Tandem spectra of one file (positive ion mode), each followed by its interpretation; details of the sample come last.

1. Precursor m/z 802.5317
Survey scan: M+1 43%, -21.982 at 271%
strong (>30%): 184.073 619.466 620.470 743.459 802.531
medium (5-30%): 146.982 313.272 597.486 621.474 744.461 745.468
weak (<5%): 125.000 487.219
Composition C44H78NNaO8P+; not identified further. Likely class: Glycerophospholipids. Observed at 15.6 min. Energy setting: 15.
Annotated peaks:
m/z 146.982 C2H5NaO4P+
m/z 313.272 C19H37O3+
m/z 743.459 C41H69NaO8P+ (C3H9N lost)
m/z 802.531 C44H78NNaO8P+ (precursor)

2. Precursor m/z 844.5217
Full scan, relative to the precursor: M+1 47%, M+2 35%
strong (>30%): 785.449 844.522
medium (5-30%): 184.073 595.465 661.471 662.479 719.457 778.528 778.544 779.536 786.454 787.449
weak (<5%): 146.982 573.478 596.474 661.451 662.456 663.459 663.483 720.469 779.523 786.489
Probably PC 38:6, C46H80NO8P, as [M+K]+. Another ion of the same compound would help confirm this. Observed at 15.6 min. Energy setting: 15.
Annotated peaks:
m/z 719.457 C43H69KO4P+
m/z 785.449 C43H71KO8P+ (C3H9N lost)
m/z 844.522 C46H80KNO8P+ (precursor)

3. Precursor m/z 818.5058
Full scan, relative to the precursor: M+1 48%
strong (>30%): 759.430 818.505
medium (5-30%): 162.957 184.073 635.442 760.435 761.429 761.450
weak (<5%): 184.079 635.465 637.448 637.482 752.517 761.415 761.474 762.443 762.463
Composition C44H78KNO8P+; not identified further. Another ion of the same compound would help confirm this. Observed at 15.7 min. Energy setting: 15.

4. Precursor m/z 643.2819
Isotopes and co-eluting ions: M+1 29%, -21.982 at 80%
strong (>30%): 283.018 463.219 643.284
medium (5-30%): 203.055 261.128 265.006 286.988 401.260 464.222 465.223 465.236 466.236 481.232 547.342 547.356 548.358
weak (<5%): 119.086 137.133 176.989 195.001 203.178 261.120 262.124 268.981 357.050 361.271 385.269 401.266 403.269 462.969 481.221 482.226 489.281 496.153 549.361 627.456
Composition C29H49NaO12P+; not identified further. Observed at 15.8 min. Energy setting: 15.

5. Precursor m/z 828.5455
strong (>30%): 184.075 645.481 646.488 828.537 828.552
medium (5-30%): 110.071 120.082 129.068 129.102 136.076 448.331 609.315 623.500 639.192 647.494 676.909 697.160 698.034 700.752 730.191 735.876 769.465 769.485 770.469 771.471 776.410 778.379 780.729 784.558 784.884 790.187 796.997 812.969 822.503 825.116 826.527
Composition C46H80NNaO8P+; not identified further. This scan alone may not settle the call. The spectrum may be mixed. Observed at 15.8 min. Energy setting: 15.
Annotated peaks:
m/z 120.082 C8H10N+
m/z 136.076 C8H10NO+
m/z 769.485 C43H71NaO8P+ (C3H9N lost)
m/z 784.558 C45H80NNaO6P+ (CO2 lost)
m/z 828.552 C46H80NNaO8P+ (precursor)

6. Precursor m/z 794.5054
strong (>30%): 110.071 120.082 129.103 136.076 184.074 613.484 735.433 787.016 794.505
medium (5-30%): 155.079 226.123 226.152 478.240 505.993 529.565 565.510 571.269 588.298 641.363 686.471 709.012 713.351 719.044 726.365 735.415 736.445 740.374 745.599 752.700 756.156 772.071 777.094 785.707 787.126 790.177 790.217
Best ion formula, uncertain: C42H78KNO8P+. Another ion of the same compound would help confirm this. The spectrum may be mixed. Observed at 15.8 min. Energy setting: 15.

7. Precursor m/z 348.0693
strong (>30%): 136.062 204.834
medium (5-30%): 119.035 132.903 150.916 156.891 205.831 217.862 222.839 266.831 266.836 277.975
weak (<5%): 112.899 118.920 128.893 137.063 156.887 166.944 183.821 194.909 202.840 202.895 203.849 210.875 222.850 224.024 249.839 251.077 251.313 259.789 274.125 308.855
Best ion formula, uncertain: C10H15N5O7P+. This scan alone may not settle the call. Some main peaks are unassigned, so the spectrum may be mixed. The spectrum may be mixed. Observed at 16.5 min. Energy setting: 15.

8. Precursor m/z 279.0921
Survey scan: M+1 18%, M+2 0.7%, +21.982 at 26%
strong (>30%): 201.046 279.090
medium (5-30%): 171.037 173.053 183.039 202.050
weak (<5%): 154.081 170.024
[M+H]+ of C18H15OP, probably Triphenylphosphine oxide, O=P(c1ccccc1)(c1ccccc1)c1ccccc1. Likely class: Benzene and substituted derivatives. This scan alone may not settle the call. Observed at 16.5 min. Energy setting: 15.
Annotated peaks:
m/z 201.046 C12H10OP+ (*P(=O)(c1ccccc1)c1ccccc1)
Ranked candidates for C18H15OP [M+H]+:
Triphenylphosphine oxide, O=P(c1ccccc1)(c1ccccc1)c1ccccc1 (78%)
something else (22%)

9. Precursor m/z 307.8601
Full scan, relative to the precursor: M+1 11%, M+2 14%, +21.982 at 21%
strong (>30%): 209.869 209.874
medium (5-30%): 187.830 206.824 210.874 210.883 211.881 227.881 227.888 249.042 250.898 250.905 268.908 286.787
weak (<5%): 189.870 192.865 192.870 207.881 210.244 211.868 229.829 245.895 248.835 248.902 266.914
Likely inorganic or metal-containing ion. This scan alone may not settle the call. Observed at 16.7 min. Energy setting: 15.

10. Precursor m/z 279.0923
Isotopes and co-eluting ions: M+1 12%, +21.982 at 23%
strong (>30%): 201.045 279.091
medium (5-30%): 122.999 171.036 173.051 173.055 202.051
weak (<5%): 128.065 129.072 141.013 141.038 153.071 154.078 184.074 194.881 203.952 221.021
Tentatively Triphenylphosphine oxide, O=P(c1ccccc1)(c1ccccc1)c1ccccc1 (C18H15OP, [M+H]+). Likely class: Benzene and substituted derivatives. This scan alone may not settle the call. Observed at 16.8 min. Energy setting: 15.
Annotated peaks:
m/z 122.999 C6H4OP+
m/z 201.045 C12H10OP+ (C6H6 lost)
m/z 279.091 C18H16OP+ (precursor)
Ranked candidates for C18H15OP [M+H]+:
Triphenylphosphine oxide, O=P(c1ccccc1)(c1ccccc1)c1ccccc1 (58%)
something else (42%)

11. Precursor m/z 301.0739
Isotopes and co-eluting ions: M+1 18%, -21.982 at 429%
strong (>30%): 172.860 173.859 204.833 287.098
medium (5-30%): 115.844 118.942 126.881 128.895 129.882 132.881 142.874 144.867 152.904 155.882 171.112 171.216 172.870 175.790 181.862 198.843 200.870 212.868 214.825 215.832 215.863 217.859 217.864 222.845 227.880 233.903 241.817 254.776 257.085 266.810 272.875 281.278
Composition C18H15NaOP+; not identified further. Another ion of the same compound would help confirm this. Some main peaks are unassigned, so the spectrum may be mixed. Observed at 16.8 min. Energy setting: 15.

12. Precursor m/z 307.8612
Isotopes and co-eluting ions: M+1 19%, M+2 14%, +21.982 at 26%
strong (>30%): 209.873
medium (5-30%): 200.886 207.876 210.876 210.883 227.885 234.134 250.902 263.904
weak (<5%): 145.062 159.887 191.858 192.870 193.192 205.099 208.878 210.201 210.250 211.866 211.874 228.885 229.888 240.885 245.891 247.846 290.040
Likely inorganic or metal-containing ion. Observed at 17.0 min. Energy setting: 15.

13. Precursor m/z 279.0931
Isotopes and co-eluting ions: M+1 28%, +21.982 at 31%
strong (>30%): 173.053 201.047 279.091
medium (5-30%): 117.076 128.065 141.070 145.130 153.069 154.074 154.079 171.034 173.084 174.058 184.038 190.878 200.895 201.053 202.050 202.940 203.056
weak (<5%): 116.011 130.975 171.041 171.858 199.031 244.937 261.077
Tentatively Triphenylphosphine oxide, O=P(c1ccccc1)(c1ccccc1)c1ccccc1 (C18H15OP, [M+H]+). Likely class: Benzene and substituted derivatives. Observed at 17.1 min. Energy setting: 15.
Annotated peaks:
m/z 201.047 C12H10OP+ (C6H6 lost)
m/z 279.091 C18H16OP+ (precursor)
Ranked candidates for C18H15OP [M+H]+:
Triphenylphosphine oxide, O=P(c1ccccc1)(c1ccccc1)c1ccccc1 (58%)
something else (42%)

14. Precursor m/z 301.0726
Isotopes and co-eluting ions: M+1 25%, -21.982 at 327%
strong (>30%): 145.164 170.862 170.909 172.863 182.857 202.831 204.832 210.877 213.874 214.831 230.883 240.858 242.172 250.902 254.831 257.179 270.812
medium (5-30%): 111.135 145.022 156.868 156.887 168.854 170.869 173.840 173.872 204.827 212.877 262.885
Composition C18H15NaOP+; not identified further. Another ion of the same compound would help confirm this. Some main peaks are unassigned, so the spectrum may be mixed. Observed at 17.1 min. Energy setting: 15.

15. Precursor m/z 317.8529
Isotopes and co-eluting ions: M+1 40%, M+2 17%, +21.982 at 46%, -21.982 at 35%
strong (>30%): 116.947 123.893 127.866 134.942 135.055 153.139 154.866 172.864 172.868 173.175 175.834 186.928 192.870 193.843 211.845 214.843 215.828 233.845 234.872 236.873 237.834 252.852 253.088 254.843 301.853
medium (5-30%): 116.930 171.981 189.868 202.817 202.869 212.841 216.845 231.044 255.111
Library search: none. Formula: undetermined. Observed at 17.4 min. Energy setting: 15.

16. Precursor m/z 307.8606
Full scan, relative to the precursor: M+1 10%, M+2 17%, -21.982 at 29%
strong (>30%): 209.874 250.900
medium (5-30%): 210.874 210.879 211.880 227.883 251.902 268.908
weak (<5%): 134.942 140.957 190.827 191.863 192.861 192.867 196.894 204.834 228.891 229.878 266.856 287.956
Likely inorganic or metal-containing ion. Observed at 17.5 min. Energy setting: 15.

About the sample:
Acquired on: Waters SYNAPT G2-S
